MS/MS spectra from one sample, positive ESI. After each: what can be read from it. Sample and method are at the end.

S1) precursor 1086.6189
140.107  0.19 (C8H14NO+) / 144.102  0.84 (C7H14NO2+) / 154.086  0.04 (C8H12NO2+) / 158.118  0.28 (C8H16NO2+) / 168.102  0.29 (C9H14NO2+) / 172.097  0.73 (C8H14NO3+)
186.112  0.51 (C9H16NO3+) / 215.139  0.06 (C10H19N2O3+) / 240.123  0.07 (C12H18NO4+) / 258.134  0.20 (C12H20NO5+) / 268.154  0.04 (C14H22NO4+) / 286.165  0.92 (C14H24NO5+)
311.197  0.26 (C16H27N2O4+) / 329.207  1.00 (C16H29N2O5+) / 339.191  0.06 (C17H27N2O5+) / 357.202  0.42 (C17H29N2O6+) / 429.218  0.08 / 453.259  0.06 (C23H37N2O7+)
471.270  0.20 / 482.286  0.06 / 500.297  0.20 / 528.291  0.04 / 642.360  0.06 / 685.401  0.07
856.491  0.05 / 1041.596  0.06 (C50H85N6O17+)
Call: Tentatively CCC1NC(=O)C(C)OC(=O)C(C(C)C)NC(=O)C(C(C)C)OC(=O)C(C(C)C)NC(=O)C(C)OC(=O)C(C(C)C)NC(=O)C(C(C)C)OC(=O)C(C(C)C)NC(=O)C(C)OC(=O)C(C)NC(=O)C(C(C)C)OC1=O or a related isomer (C51H84N6O18, [M+NH4]+). Estimated probability 0.51. Eluted at 12.1 min.

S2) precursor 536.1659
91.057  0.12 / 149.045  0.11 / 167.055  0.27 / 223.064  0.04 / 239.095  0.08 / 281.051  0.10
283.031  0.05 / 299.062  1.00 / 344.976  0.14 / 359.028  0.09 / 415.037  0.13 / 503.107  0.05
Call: Likely siloxane background ion. Estimated probability 0.95. Eluted at 12.1 min.

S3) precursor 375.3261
81.070  0.62 (C6H9+) / 83.085  0.18 (C6H11+) / 93.070  0.27 (C7H9+) / 95.086  0.72 (C7H11+) / 105.070  0.16 (C8H9+) / 107.086  0.21 (C8H11+)
109.101  0.52 (C8H13+) / 121.101  0.24 / 123.117  0.15 (C9H15+) / 133.101  0.19 / 149.096  0.20 (C10H13O+) / 149.133  0.27 (C11H17+)
159.117  0.15 (C12H15+) / 171.080  0.14 / 173.096  0.40 (C12H13O+) / 223.112  0.26 / 225.128  1.00 / 227.143  0.25
233.190  0.37 (C16H25O+) / 237.128  0.28 / 248.120  0.14 / 249.128  0.22 / 263.144  0.47 / 265.159  0.22
277.158  0.17 / 319.262  0.16 (C21H35O2+) / 360.246  0.20 / 375.323  0.35 (precursor)
Call: Tentative composition C25H43O2+. Estimated probability 0.73. Eluted at 12.0 min.

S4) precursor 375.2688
81.070  0.17 (C6H9+) / 83.086  0.24 (C6H11+) / 89.060  0.10 / 91.054  0.13 (C7H7+) / 93.070  0.04 (C7H9+) / 95.086  0.09 (C7H11+)
97.101  0.04 (C7H13+) / 105.070  0.26 (C8H9+) / 107.085  0.07 (C8H11+) / 109.101  0.08 (C8H13+) / 119.086  0.05 (C9H11+) / 121.101  0.05
127.112  0.07 (C8H15O+) / 149.096  0.06 (C10H13O+) / 159.117  0.04 (C12H15+) / 171.080  0.40 (C12H11O+) / 185.096  0.07 (C13H13O+) / 207.117  0.07 (C16H15+)
209.097  0.05 (C15H13O+) / 221.096  0.20 (C16H13O+) / 221.131  0.05 / 233.190  0.17 (C16H25O+) / 245.132  0.07 (C19H17+) / 249.128  0.07 (C18H17O+)
263.143  0.30 (C19H19O+) / 283.205  0.06 (C20H27O+) / 319.263  0.08 / 375.268  1.00 (precursor)
Call: Tentative composition C27H35O+. A better scan would help confirm this. Estimated probability 0.76. Eluted at 11.9 min.

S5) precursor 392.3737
81.070  0.12 (C6H9+) / 83.086  0.11 (C6H11+) / 85.101  0.23 (C6H13+) / 89.060  1.00 / 93.070  0.06 (C7H9+) / 95.086  0.17 (C7H11+)
97.065  0.20 (C6H9O+) / 97.101  0.11 (C7H13+) / 107.070  0.06 (C4H11O3+) / 107.086  0.11 (C8H11+) / 109.101  0.24 (C8H13+) / 111.117  0.07 (C8H15+)
121.101  0.06 / 127.111  0.12 (C8H15O+) / 133.086  0.21 / 135.117  0.11 (C10H15+) / 149.023  0.31 / 149.096  0.07
149.132  0.09 (C11H17+) / 150.027  0.18 / 151.097  0.68 (C6H15O4+) / 159.117  0.07 / 163.148  0.07 (C12H19+) / 173.133  0.06
177.127  0.06 / 233.189  0.22 / 319.264  0.11 / 375.345  0.22
Call: C22H50NO4+; most likely C22H46O4 as [M+NH4]+. No structure assigned. Estimated probability 0.74. Eluted at 11.9 min.
Ranked candidates for C22H46O4 [M+NH4]+: 2-[2-(2-hexadecoxyethoxy)ethoxy]ethanol, CCCCCCCCCCCCCCCCOCCOCCOCCO, p=38%; 2-(3-hexadecoxy-2-methoxypropoxy)ethanol, CCCCCCCCCCCCCCCCOCC(COCCO)OC, p=4%; none of these, p=58%

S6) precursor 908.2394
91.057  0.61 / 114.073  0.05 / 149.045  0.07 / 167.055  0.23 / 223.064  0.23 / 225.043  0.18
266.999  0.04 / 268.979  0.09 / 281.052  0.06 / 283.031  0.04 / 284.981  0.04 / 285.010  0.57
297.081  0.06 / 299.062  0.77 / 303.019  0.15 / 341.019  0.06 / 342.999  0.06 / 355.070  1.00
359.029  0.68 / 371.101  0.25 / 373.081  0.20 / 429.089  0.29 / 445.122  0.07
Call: Likely siloxane background ion. Estimated probability 0.95. Eluted at 12.1 min.

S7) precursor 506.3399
81.070  0.08 (C6H9+) / 95.086  0.11 (C7H11+) / 107.086  0.11 (C8H11+) / 109.101  0.12 (C8H13+) / 119.086  0.07 (C9H11+) / 121.101  0.08
123.117  0.06 (C9H15+) / 133.101  0.07 / 135.117  0.06 (C10H15+) / 145.102  0.06 / 149.133  0.09 (C11H17+) / 161.132  0.06 (C12H17+)
163.148  0.08 (C12H19+) / 179.143  0.08 (C12H19O+) / 201.164  0.09 (C15H21+) / 219.174  0.14 (C15H23O+) / 229.158  0.20 (C16H21O+) / 265.062  0.23 (C13H14O4P+)
321.125  0.49 (C17H22O4P+) / 377.188  1.00 (C21H30O4P+) / 407.331  0.08 (C29H43O+) / 425.342  0.43 / 433.251  0.63 (C25H38O4P+) / 435.327  0.13
443.351  0.27 / 453.336  0.36 (C26H48NO3P+•) / 471.344  0.30 / 489.314  0.34 (C29H46O4P+)
Call: Tentative composition C29H49NO4P+. Another ion of the same compound would help confirm this. Estimated probability 0.80. Eluted at 12.0 min.

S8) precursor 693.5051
81.070  0.20 (C6H9+) / 84.081  0.66 (C5H10N+) / 95.086  0.42 (C7H11+) / 109.101  0.41 (C8H13+) / 111.117  0.17 (C8H15+) / 119.086  0.14 (C9H11+)
123.117  0.38 (C9H15+) / 133.101  0.14 / 137.133  0.17 (C10H17+) / 139.075  0.14 (C8H11O2+) / 147.113  0.40 (C6H15N2O2+) / 151.148  0.26 (C11H19+)
153.091  0.25 (C9H13O2+) / 181.122  0.15 (C11H17O2+) / 189.164  0.19 (C14H21+) / 193.122  0.15 (C12H17O2+) / 195.136  0.13 / 207.174  0.17 (C14H23O+)
249.184  0.36 (C16H25O2+) / 263.201  0.59 (C17H27O2+) / 267.195  0.68 (C16H27O3+) / 281.211  0.77 (C17H29O3+) / 395.291  0.17 (C22H39N2O4+) / 409.307  0.27 (C23H41N2O4+)
413.301  0.54 (C22H41N2O5+) / 427.316  1.00 (C23H43N2O5+) / 675.499  0.19 / 693.506  0.45 (precursor)
Call: C39H69N2O8+; most likely C39H68N2O8 as [M+H]+. No structure assigned. Estimated probability 0.71. Eluted at 12.0 min.

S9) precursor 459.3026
235.052  0.48 (C12H12O3P+) / 291.114  0.59 (C16H20O3P+) / 347.177  1.00 (C20H28O3P+) / 403.240  0.19 (C24H36O3P+)
Call: C28H44O3P+; most likely C28H43O3P as [M+H]+. No structure assigned. Estimated probability 0.89. Eluted at 11.9 min.
Ranked candidates for C28H43O3P [M+H]+: bis(2,4-ditert-butylphenyl) hydrogen phosphite, CC(C)(C)c1ccc(OP(O)Oc2ccc(C(C)(C)C)cc2C(C)(C)C)c(C(C)(C)C)c1, p=49%; bis(3,5-ditert-butylphenyl) hydrogen phosphite, CC(C)(C)c1cc(OP(O)Oc2cc(C(C)(C)C)cc(C(C)(C)C)c2)cc(C(C)(C)C)c1, p=3%; bis(3,4-ditert-butylphenyl) hydrogen phosphite, CC(C)(C)c1ccc(OP(O)Oc2ccc(C(C)(C)C)c(C(C)(C)C)c2)cc1C(C)(C)C, p=3%; none of these, p=45%

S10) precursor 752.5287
81.070  0.05 (C6H9+) / 93.070  0.04 (C7H9+) / 95.085  0.06 (C7H11+) / 99.080  0.03 (C6H11O+) / 105.070  0.04 (C8H9+) / 107.085  0.06 (C8H11+)
109.065  0.03 (C7H9O+) / 109.101  0.05 (C8H13+) / 119.086  0.04 (C9H11+) / 121.101  0.03 / 131.086  0.02 (C10H11+) / 133.101  0.04
144.101  0.03 (C7H14NO2+) / 145.101  0.03 / 147.117  0.03 (C11H15+) / 149.096  0.04 (C10H13O+) / 157.101  0.04 (C12H13+) / 159.117  0.03 (C12H15+)
173.132  0.03 (C13H17+) / 236.149  0.31 (C10H22NO5+) / 470.275  0.07 (C24H40NO8+) / 482.383  0.03 (C28H52NO5+) / 488.285  0.06 (C24H42NO9+) / 500.393  0.04
576.495  0.23 (C34H67NNaO4+) / 708.773  0.02 / 734.513  0.05 / 752.527  1.00 (precursor)
Call: Tentatively CCCCCCC=CCCCCCCCCCC(O)C(COC1OC(C(=O)O)C(O)C(O)C1O)NC(=O)C(O)CCCCCCCCCCCC or a related isomer (C40H75NO10, [M+Na]+). Another ion of the same compound would help confirm this. Estimated probability 0.51. Eluted at 12.2 min.

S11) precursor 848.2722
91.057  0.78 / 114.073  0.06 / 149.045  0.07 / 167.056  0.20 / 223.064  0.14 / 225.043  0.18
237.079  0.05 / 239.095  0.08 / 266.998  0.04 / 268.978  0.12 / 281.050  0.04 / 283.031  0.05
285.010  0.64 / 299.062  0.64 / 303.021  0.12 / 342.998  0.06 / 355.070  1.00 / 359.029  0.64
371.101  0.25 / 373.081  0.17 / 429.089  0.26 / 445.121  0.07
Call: Likely siloxane background ion. Estimated probability 0.95. Eluted at 12.1 min.

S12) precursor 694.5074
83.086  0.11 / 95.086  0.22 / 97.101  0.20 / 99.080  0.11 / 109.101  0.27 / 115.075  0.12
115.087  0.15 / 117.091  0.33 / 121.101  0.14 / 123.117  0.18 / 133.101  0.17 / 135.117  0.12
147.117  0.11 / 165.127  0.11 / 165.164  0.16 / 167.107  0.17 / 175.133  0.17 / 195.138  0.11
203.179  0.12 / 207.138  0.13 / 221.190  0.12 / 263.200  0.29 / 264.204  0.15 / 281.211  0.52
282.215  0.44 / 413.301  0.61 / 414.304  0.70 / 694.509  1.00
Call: Tentative composition C39H69N2O8+. What was isolated is the M+1 isotope of that ion. Estimated probability 0.68. Eluted at 12.2 min.

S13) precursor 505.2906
281.040  0.47 (C13H14O3PS+) / 337.102  0.57 (C17H22O3PS+) / 393.165  1.00 (C21H30O3PS+) / 449.228  0.21 (C25H38O3PS+)
Call: Tentative composition C29H46O3PS+. Estimated probability 0.73. Eluted at 12.3 min.
Ranked candidates for C29H45O3PS [M+H]+: CSP(=O)(Oc1ccc(C(C)(C)C)cc1C(C)(C)C)Oc1ccc(C(C)(C)C)cc1C(C)(C)C (in silico), p=16%; none of these, p=84%

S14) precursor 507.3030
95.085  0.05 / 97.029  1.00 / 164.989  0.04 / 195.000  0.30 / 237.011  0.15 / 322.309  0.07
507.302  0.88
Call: Tentative formulas, best first: C22H43N4O9+, score 0.46. By mass alone: 97.029 C5H5O2+. Eluted at 12.1 min.

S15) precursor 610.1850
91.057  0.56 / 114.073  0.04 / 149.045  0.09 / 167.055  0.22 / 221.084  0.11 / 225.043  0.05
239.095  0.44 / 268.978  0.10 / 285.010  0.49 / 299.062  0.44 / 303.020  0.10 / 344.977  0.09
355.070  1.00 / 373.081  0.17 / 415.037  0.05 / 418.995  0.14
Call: Likely siloxane background ion. Estimated probability 0.95. Eluted at 12.2 min.

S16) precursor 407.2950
81.070  0.23 (C6H9+) / 83.086  0.13 (C6H11+) / 95.085  0.21 (C7H11+) / 105.070  0.09 (C8H9+) / 107.086  0.12 (C8H11+) / 109.101  0.14 (C8H13+)
121.101  0.10 / 123.117  0.06 (C9H15+) / 133.101  0.08 / 135.116  0.06 (C10H15+) / 137.132  0.07 (C10H17+) / 149.132  0.13 (C11H17+)
163.147  0.06 (C12H19+) / 171.080  0.20 (C12H11O+) / 173.096  0.16 (C12H13O+) / 203.106  0.10 (C13H15O2+) / 209.133  0.07 (C16H17+) / 211.112  0.06 (C15H15O+)
223.111  0.10 (C16H15O+) / 225.128  0.41 (C16H17O+) / 227.144  0.13 (C16H19O+) / 237.127  0.15 (C17H17O+) / 249.128  0.07 (C18H17O+) / 263.144  0.15 (C19H19O+)
265.158  0.11 (C19H21O+) / 277.159  0.07 (C20H21O+) / 375.268  1.00 (C27H35O+) / 407.293  0.70 (precursor)
Call: Tentative composition C28H39O2+. Another ion of the same compound would help confirm this. Estimated probability 0.70. Eluted at 12.0 min.

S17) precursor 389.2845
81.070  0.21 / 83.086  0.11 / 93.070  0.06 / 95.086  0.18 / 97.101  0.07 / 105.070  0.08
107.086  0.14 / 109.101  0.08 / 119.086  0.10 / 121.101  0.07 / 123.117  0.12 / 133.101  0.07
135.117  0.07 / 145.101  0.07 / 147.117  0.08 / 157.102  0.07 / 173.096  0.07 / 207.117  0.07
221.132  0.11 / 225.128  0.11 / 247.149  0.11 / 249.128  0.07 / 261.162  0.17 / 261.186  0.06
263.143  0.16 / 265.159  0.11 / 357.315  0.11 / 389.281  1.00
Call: By mass alone: 157.102 C12H13+, 147.117 C11H15+, 135.117 C10H15+, 123.117 C9H15+, 109.101 C8H13+, 107.086 C8H11+, 105.070 C8H9+, 97.101 C7H13+, 95.086 C7H11+, 93.070 C7H9+, 83.086 C6H11+, 81.070 C6H9+. Eluted at 12.1 min.

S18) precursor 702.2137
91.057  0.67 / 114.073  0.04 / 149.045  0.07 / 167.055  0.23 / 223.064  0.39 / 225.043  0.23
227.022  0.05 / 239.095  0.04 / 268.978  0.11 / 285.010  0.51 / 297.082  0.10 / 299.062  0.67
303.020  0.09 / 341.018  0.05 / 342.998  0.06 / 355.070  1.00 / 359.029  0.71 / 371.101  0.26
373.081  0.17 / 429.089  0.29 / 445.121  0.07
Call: Likely siloxane background ion. Estimated probability 0.95. Eluted at 12.0 min.

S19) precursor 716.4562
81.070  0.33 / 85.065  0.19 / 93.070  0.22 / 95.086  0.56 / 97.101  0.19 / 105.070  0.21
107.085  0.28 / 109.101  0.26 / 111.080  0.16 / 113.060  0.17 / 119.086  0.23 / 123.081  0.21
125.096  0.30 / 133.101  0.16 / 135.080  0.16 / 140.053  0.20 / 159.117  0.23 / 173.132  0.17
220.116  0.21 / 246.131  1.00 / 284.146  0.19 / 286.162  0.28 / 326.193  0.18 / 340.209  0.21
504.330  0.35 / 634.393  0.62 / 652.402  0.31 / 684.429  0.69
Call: Tentative formulas, best first: C41H66NO7S+, score 0.10. Precursor loses CH4O to 684.429. By mass alone: 173.132 C13H17+, 159.117 C12H15+, 135.080 C9H11O+, 125.096 C8H13O+, 119.086 C9H11+, 113.060 C6H9O2+, 111.080 C7H11O+, 109.101 C8H13+, 107.085 C8H11+, 105.070 C8H9+, 97.101 C7H13+, 95.086 C7H11+, 93.070 C7H9+, 85.065 C5H9O+, 81.070 C6H9+. Eluted at 12.0 min.

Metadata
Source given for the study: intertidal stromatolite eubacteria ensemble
Mass spectrometer: Q Exactive
Preparation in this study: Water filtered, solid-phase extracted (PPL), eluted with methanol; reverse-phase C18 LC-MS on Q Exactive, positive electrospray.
Site: S7
Setting: stromatolite barrage pool
Material: pool water (dissolved organic matter)
Method: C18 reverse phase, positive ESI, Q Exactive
Extract: methanol (100%)
Dataset: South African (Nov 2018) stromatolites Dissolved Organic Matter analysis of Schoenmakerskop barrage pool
